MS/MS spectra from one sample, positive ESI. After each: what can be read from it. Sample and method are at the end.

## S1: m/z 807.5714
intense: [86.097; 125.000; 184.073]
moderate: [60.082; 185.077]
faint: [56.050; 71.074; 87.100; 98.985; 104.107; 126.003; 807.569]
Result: Likely the lipid PC 38:6 (C46H80NO8P, [M+H]+). What was isolated is the M+1 isotope of that ion. Confidence 0.87. It comes off at 7.0 min. Collision energy 40.

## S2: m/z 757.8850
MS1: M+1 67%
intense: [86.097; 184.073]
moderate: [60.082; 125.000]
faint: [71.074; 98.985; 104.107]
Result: Small ions: 86.097 C5H12N+, 60.082 C3H10N+. Formula: undetermined. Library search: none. It comes off at 7.1 min. Collision energy 40.

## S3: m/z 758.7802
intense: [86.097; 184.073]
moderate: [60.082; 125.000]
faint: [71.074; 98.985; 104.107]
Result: Small ions: 86.097 C5H12N+, 60.082 C3H10N+. Formula: undetermined. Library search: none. The spectrum may be mixed. It comes off at 7.1 min. Collision energy 40.

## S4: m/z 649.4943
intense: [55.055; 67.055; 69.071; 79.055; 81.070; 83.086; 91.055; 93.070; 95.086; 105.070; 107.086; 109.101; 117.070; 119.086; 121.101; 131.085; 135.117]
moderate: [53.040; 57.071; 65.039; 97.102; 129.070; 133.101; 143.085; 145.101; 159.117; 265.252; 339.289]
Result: Small ions: 95.086 C7H11+, 93.070 C7H9+, 91.055 C7H7+, 81.070 C6H9+, 79.055 C6H7+, 69.071 C5H9+, 67.055 C5H7+, 55.055 C4H7+. Formula: undetermined. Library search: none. The spectrum may be mixed. It comes off at 7.1 min. Collision energy 40.

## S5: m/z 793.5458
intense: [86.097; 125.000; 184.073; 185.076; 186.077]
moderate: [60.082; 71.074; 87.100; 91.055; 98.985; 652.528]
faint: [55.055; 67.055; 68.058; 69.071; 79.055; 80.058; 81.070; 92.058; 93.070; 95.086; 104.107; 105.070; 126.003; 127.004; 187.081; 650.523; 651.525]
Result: Best ion formula, uncertain: C44H78N2O8P+. Another ion of the same compound would help confirm this. Confidence 0.63. The spectrum may be mixed. It comes off at 7.1 min. Collision energy 40.

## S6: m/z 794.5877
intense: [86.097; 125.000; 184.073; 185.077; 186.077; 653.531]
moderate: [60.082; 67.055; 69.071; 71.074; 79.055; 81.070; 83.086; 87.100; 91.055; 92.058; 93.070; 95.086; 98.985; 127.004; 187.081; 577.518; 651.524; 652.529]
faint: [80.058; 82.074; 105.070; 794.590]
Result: Small ions: 95.086 C7H11+, 91.055 C7H7+, 86.097 C5H12N+, 81.070 C6H9+, 79.055 C6H7+, 69.071 C5H9+, 67.055 C5H7+, 60.082 C3H10N+. Formula: undetermined. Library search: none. The spectrum may be mixed. It comes off at 7.0 min. Collision energy 40.

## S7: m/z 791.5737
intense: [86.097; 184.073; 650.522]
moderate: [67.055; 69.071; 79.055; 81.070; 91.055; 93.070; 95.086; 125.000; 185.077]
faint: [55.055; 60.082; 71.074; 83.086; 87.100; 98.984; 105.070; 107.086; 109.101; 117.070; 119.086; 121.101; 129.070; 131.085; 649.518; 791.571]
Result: Best ion formula, uncertain: C45H80N2O7P+. Another ion of the same compound would help confirm this. Confidence 0.65. The spectrum may be mixed. It comes off at 7.0 min. Collision energy 40.

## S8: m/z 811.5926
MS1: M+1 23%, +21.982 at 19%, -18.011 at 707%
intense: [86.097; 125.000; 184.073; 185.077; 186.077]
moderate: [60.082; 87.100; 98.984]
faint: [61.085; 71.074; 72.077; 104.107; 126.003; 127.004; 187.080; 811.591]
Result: Small ions: 86.097 C5H12N+, 60.082 C3H10N+. Formula: undetermined. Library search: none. It comes off at 7.1 min. Collision energy 40.

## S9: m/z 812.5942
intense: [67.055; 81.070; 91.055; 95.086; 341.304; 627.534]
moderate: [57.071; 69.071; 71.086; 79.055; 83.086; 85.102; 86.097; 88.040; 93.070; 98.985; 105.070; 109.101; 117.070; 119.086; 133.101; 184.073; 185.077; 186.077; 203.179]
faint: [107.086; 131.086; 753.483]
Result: Small ions: 105.070 C8H9+, 95.086 C7H11+, 93.070 C7H9+, 91.055 C7H7+, 81.070 C6H9+, 79.055 C6H7+, 67.055 C5H7+, 57.071 C4H9+. Formula: undetermined. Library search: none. The spectrum may be mixed. It comes off at 7.1 min. Collision energy 40.

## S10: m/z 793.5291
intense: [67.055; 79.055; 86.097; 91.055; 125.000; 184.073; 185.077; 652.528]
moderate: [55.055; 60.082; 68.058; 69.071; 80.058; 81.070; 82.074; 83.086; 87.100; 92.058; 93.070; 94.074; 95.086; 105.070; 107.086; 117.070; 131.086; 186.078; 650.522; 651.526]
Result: Small ions: 95.086 C7H11+, 93.070 C7H9+, 91.055 C7H7+, 86.097 C5H12N+, 81.070 C6H9+, 79.055 C6H7+, 69.071 C5H9+, 67.055 C5H7+. Formula: undetermined. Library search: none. The spectrum may be mixed. It comes off at 7.0 min. Collision energy 40.

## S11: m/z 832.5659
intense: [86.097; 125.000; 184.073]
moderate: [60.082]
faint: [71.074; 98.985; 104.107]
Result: Best ion formula, uncertain: C44H83NO11P+. Class: Glycerophospholipids. Confidence 0.72. The spectrum may be mixed. It comes off at 7.1 min. Collision energy 40.

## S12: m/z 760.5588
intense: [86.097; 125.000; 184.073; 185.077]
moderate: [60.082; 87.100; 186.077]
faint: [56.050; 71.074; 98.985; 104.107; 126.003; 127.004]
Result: Small ions: 86.097 C5H12N+, 60.082 C3H10N+. Formula: undetermined. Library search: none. The spectrum may be mixed. It comes off at 7.1 min. Collision energy 40.

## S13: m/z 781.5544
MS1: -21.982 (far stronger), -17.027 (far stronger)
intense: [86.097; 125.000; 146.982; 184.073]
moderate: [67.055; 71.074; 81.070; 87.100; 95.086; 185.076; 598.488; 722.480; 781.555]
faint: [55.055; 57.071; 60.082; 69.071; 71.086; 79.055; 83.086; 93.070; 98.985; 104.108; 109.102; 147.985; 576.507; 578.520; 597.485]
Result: Best ion formula, uncertain: C42H80NNaO8P+. Class: Glycerophospholipids. What was isolated is the M+1 isotope of that ion. Confidence 0.90. It comes off at 7.1 min. Collision energy 40.

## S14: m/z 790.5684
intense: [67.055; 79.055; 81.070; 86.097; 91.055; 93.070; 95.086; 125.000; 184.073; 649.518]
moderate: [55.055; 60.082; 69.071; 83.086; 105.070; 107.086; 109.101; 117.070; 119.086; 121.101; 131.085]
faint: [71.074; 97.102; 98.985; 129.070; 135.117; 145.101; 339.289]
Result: Best ion formula, uncertain: C44H82NNaO7P+. Class: Glycerophospholipids. Another ion of the same compound would help confirm this. Confidence 0.86. The spectrum may be mixed. It comes off at 7.0 min. Collision energy 40.

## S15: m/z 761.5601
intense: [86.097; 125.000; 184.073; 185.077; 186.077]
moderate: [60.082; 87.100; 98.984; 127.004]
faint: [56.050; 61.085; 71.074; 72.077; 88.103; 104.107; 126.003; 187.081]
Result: Small ions: 127.004 C5H3O4+, 86.097 C5H12N+, 60.082 C3H10N+. Formula: undetermined. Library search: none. The spectrum may be mixed. It comes off at 7.1 min. Collision energy 40.

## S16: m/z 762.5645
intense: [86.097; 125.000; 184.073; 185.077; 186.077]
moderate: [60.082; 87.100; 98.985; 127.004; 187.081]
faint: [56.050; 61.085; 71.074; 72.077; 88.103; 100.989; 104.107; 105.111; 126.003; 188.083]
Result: Best ion formula, uncertain: C41H81NO9P+. Class: Glycerophospholipids. Confidence 0.74. The spectrum may be mixed. It comes off at 7.1 min. Collision energy 40.

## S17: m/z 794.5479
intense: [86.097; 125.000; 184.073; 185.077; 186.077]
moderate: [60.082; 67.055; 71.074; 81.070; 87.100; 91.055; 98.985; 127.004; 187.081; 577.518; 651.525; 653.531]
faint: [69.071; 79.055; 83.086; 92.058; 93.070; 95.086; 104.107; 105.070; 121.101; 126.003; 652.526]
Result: Precursor loses C2H8NO4P to 653.531. Small ions: 91.055 C7H7+, 86.097 C5H12N+, 81.070 C6H9+, 67.055 C5H7+, 60.082 C3H10N+. Formula: undetermined. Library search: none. It comes off at 7.1 min. Collision energy 40.

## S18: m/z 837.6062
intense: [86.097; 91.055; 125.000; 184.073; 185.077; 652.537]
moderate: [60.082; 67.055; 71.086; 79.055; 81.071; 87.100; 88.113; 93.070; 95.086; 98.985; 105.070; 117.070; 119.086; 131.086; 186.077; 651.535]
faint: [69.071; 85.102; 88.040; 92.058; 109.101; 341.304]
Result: Best ion formula, uncertain: C47H86N2O8P+. Another ion of the same compound would help confirm this. Confidence 0.69. The spectrum may be mixed. It comes off at 7.1 min. Collision energy 40.

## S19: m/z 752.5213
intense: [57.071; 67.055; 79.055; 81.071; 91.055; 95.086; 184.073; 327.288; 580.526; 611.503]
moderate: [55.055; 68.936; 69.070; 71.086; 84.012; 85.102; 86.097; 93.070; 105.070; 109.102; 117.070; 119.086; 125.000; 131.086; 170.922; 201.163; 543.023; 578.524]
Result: Precursor loses C2H8NO4P to 611.503. Composition C42H75NO8P+; not identified further. Class: Glycerophospholipids. Confidence 0.96. It comes off at 7.0 min. Collision energy 40.

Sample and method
Species: Mus musculus
MS platform: Thermo Q Exactive Plus Orbitrap
Sample: treatment: transverse aortic constriction; method: positive ion mode, reversed phase C18; time: 2 weeks post-surgery; material: heart; genotype: Fgf21 floxed control (wild type); surgery: TAC
Study: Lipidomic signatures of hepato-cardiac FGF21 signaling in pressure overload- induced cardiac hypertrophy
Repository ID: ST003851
